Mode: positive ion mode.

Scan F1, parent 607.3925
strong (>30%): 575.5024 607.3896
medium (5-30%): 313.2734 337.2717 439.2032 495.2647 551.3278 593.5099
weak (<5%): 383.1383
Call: Best ion formula, uncertain: C38H56O4P+. A better scan would help confirm this. Much of the strong signal is not assigned to this ion. Elutes at 7.6 min.

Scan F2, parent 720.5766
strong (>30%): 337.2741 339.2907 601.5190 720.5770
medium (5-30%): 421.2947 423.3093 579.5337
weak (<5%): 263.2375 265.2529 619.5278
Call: Candidate ion formulas, none certain: C43H78NO7+ (score 0.67, explains 98%). Under C43H78NO7+: main product ions: 619.5278 C39H71O5+, 601.5190 C39H69O4+, 579.5337 C37H71O4+, 423.3093 C25H43O5+, 421.2947 C25H41O5+, 339.2907 C21H39O3+, 337.2741 C21H37O3+. Elutes at 7.6 min.

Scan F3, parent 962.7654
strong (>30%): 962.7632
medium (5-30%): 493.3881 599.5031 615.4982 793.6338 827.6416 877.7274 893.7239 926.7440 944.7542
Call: Losses from the precursor: H2O to 944.7542, 2 H2O to 926.7440. Elutes at 7.6 min.

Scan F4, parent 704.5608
strong (>30%): 313.2735 [C19H37O3+] 686.5731 700.5533 704.5587 [C39H79NO7P+ precursor]
medium (5-30%): 339.2900 [C21H39O3+] 379.2837 [C23H39O4+] 392.2906 [C20H43NO4P+] 563.5417 [C37H71O3+] 619.5261 669.5472
Call: Best ion formula, uncertain: C39H79NO7P+. A better scan would help confirm this. Elutes at 7.7 min.

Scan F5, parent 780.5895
strong (>30%): 748.6197 780.5939 [C45H83NO7P+ precursor]
medium (5-30%): 184.0733 [C5H15NO4P+] 389.3051 [C25H41O3+] 392.2922 601.5180 [C39H69O4+] 639.5693 [C43H75O3+]
weak (<5%): 449.3266 451.3419 736.5903
Call: Ion formula C45H83NO7P+; adduct and structure open. Elutes at 7.7 min.

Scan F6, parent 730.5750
strong (>30%): 339.2896 [C21H39O3+] 379.2857 [C23H39O4+] 676.5511 730.5747 [C41H81NO7P+ precursor]
medium (5-30%): 381.3001 [C23H41O4+] 392.2920 589.5528 [C39H73O3+] 599.5023 [C39H67O4+] 659.5258
weak (<5%): 377.2689 [C23H37O4+]
Call: Best ion formula, uncertain: C41H81NO7P+. Elutes at 7.7 min.

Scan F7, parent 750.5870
strong (>30%): 730.5782 750.5919 [C44H80NO8+ precursor]
medium (5-30%): 339.2902 [C21H39O3+] 392.2933 [C27H38NO+] 453.3214 [C26H45O6+] 477.3217 [C28H45O6+] 575.5035 [C37H67O4+] 676.5519 [C41H74NO6+]
weak (<5%): 589.5555 [C39H73O3+] 599.5045 [C39H67O4+]
Call: Best ion formula, uncertain: C44H80NO8+. Elutes at 7.7 min.

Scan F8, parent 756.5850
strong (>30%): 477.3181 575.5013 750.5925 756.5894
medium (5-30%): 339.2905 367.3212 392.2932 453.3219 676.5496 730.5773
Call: Best ion formula, uncertain: C43H83NO7P+. A better scan would help confirm this. Elutes at 7.7 min.

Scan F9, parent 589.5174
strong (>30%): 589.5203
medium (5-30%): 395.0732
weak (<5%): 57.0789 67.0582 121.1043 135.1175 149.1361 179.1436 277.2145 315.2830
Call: Best ion formula, uncertain: C38H69O4+. Elutes at 7.8 min.

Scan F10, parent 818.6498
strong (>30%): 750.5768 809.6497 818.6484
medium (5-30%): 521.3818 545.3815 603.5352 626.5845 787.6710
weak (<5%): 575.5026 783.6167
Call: Best ion formula, uncertain: C47H89NNaO8+. Another ion of the same compound would help confirm this. Elutes at 7.8 min.

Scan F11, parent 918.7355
strong (>30%): 918.7336 [C55H100NO9+ precursor]
medium (5-30%): 575.5031 [C37H67O4+] 589.4840 [C37H65O5+] 611.4667 627.4633 865.6928 [C55H93O7+] 866.6747 867.7064 883.7049 [C55H95O8+] 890.7029 [C53H96NO9+]
Call: Best ion formula, uncertain: C55H100NO9+. Elutes at 7.8 min.

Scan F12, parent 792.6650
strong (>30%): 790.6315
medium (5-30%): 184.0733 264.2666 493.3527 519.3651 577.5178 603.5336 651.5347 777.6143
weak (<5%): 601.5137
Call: Best ion formula, uncertain: C48H90NO7+. Elutes at 7.8 min.

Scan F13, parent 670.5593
strong (>30%): 397.2941 [C23H41O5+] 549.4870 [C35H65O4+] 551.5024 [C35H67O4+] 626.5366 [C37H72NO6+] 670.5616 [C39H76NO7+ precursor]
medium (5-30%): 327.2532 [C19H35O4+] 353.2675 [C21H37O4+] 355.2835 [C21H39O4+] 381.2986 [C23H41O4+] 521.4553 [C33H61O4+]
Call: Best ion formula, uncertain: C39H76NO7+. Elutes at 7.9 min.

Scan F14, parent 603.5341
strong (>30%): 603.5322 [C39H71O4+ precursor]
medium (5-30%): 313.2730 [C19H37O3+] 339.2876 [C21H39O3+] 551.5016 [C35H67O4+] 577.5180 [C37H69O4+] 595.5275
weak (<5%): 264.2682 265.2619 595.4313 595.4620
Call: Best ion formula, uncertain: C39H71O4+. Elutes at 7.9 min.

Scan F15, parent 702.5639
strong (>30%): 577.5187 [C37H69O4+] 696.5752 702.5637 [C43H76NO6+ precursor]
medium (5-30%): 397.2941 [C23H41O5+] 405.2990 [C25H41O4+] 407.3146 [C25H43O4+] 423.3110 [C25H43O5+] 597.4834 [C39H65O4+] 685.5396 [C43H73O6+]
weak (<5%): 551.5038 [C35H67O4+]
Call: Best ion formula, uncertain: C43H76NO6+. Elutes at 7.9 min.

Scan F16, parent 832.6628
strong (>30%): 816.6508 832.6615 [C48H91NNaO8+ precursor]
medium (5-30%): 184.0730 559.3980 [C32H56NaO6+] 577.5170 603.5333 762.6151
weak (<5%): 535.3942 [C30H56NaO6+] 575.5021 797.6263
Call: Likely the lipid HexCer 42:2;O2 (C48H91NO8, [M+Na]+). Another ion of the same compound would help confirm this. Elutes at 7.9 min.

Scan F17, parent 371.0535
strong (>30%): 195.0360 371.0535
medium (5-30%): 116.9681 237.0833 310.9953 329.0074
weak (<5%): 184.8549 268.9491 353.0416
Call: Likely metal adduct ion. Elutes at 7.9 min.

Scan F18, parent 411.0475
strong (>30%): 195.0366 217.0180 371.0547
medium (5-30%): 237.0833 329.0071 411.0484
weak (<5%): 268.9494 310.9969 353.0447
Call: Candidate ion formulas, none certain: C17H16O10P+ (score 0.18, explains 91%); C10H16N2NaO14+ (score 0.09, explains 91%). Elutes at 7.9 min.

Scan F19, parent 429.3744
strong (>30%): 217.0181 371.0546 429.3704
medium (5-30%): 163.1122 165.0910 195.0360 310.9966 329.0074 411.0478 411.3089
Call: Ion formula C29H49O2+; adduct and structure open. A better scan would help confirm this. Much of the strong signal is not assigned to this ion. Elutes at 7.9 min.

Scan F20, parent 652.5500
strong (>30%): 379.2846 [C23H39O4+] 652.5496 [C39H74NO6+ precursor]
medium (5-30%): 313.2753 [C19H37O3+] 339.2903 [C21H39O3+] 353.2690 [C21H37O4+] 355.2846 [C21H39O4+] 381.3003 [C23H41O4+] 547.4720 [C35H63O4+] 575.5029 [C37H67O4+] 577.5184 [C37H69O4+]
Call: Best ion formula, uncertain: C39H74NO6+. Elutes at 8.0 min.

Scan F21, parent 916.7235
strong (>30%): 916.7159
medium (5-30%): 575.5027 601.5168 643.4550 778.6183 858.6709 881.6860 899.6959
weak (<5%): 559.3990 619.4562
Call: Losses from the precursor: NH3 to 899.6959, H2O + NH3 to 881.6860. Elutes at 8.0 min.

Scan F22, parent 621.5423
strong (>30%): 339.2910 [C21H39O3+] 467.3729 [C28H51O5+] 603.5353 [C39H71O4+] 621.5421 [C39H73O5+ precursor]
medium (5-30%): 265.2557 341.3044 [C21H41O3+] 603.5817
weak (<5%): 262.2518 263.2474 337.2731 [C21H37O3+]
Call: Best ion formula, uncertain: C39H73O5+. Elutes at 8.0 min.

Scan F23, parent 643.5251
strong (>30%): 339.2908 [C21H39O3+] 603.5348 643.5269 [C39H72NaO5+ precursor]
weak (<5%): 247.2433 265.2527 [C18H33O+] 337.2743 [C21H37O3+] 341.3055 [C21H41O3+] 621.5527 638.5706
Call: Best ion formula, uncertain: C39H72NaO5+. Elutes at 8.0 min.

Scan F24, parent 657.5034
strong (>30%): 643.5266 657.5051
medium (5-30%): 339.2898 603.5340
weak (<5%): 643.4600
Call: Best ion formula, uncertain: C39H70NaO6+. Much of the strong signal is not assigned to this ion. Elutes at 8.0 min.

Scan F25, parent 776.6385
strong (>30%): 603.5354 [C39H71O4+] 736.6079 [C44H82NO7+] 776.6375 [C47H86NO7+ precursor]
medium (5-30%): 435.3114 [C26H43O5+] 437.3264 [C26H45O5+] 477.3570 [C29H49O5+] 479.3732 [C29H51O5+] 503.3738 [C31H51O5+] 601.5186 [C39H69O4+] 759.6133 [C47H83O7+]
Call: Best ion formula, uncertain: C47H86NO7+. Elutes at 8.0 min.

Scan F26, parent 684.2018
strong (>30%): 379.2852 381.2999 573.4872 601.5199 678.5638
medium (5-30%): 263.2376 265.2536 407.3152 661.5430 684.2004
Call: Likely siloxane background ion. A better scan would help confirm this. Elutes at 8.1 min.

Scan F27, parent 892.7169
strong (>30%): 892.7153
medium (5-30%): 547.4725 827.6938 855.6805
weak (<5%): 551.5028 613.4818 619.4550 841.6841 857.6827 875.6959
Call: Losses from the precursor: NH3 to 875.6959, H2O + NH3 to 857.6827. Elutes at 8.1 min.

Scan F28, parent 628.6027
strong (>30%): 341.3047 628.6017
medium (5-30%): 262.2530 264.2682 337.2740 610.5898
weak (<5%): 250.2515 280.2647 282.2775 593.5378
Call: Ion formula C42H78NO2+; adduct and structure open. Elutes at 8.1 min.

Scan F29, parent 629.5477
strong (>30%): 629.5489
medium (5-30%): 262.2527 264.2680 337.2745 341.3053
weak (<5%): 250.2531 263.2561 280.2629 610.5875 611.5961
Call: Candidate ion formulas, none certain: C36H73N2O6+ (score 0.41, explains 64%). Elutes at 8.1 min.

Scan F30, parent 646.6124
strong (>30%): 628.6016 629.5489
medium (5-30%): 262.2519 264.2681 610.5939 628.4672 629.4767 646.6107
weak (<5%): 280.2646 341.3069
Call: Best ion formula, uncertain: C42H80NO3+. Another ion of the same compound would help confirm this. Elutes at 8.1 min.

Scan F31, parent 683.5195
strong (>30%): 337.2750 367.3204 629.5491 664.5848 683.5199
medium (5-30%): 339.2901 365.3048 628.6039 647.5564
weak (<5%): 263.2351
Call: Likely inorganic or metal-containing ion. A better scan would help confirm this. Elutes at 8.1 min.

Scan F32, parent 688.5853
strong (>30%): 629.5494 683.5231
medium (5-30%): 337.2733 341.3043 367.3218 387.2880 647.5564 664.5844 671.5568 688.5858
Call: Ion formula C43H78NO5+; adduct and structure open. Elutes at 8.1 min.

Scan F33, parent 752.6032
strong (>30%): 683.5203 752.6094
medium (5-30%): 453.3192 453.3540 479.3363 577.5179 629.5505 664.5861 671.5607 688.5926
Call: Candidate ion formulas, none certain: C44H82NO8+ (score 0.49, explains 85%). Losses from the precursor: CH2O2 + H2O to 688.5926. Elutes at 8.1 min.

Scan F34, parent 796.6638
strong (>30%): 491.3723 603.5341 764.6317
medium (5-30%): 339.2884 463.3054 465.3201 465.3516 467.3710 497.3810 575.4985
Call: Best ion formula, uncertain: C47H90NO8+. A better scan would help confirm this. Elutes at 8.1 min.

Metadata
Sample origin: Rattus norvegicus
Preparation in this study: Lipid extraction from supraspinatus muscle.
Sample metadata: health: rotator cuff tear; material: supraspinatus muscle; setting: left shoulder; time: 60 days after surgery
Study: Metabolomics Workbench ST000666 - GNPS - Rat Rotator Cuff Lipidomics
